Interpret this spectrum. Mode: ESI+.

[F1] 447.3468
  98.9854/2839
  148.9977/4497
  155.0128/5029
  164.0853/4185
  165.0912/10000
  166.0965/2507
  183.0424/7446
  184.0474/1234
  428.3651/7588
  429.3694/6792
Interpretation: Best ion formula, uncertain: C28H47O4+. This scan alone may not settle the call. Much of the strong signal is not assigned to this ion. It comes off at 360 s.

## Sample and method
Organism: Mus musculus
MS platform: Q-Exactive
Preparation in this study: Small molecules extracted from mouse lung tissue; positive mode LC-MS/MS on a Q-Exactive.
Run details: method: positive mode LC-MS/MS, Q-Exactive; treatment: air control; time: 6 weeks; genotype: LDLR knockout; medium: high-fat diet; material: lung tissue; setting: On counter; latitude and longitude as deposited: 32.84 N, 117.26 W
Title: Mouse Lung Tissue Extract
MassIVE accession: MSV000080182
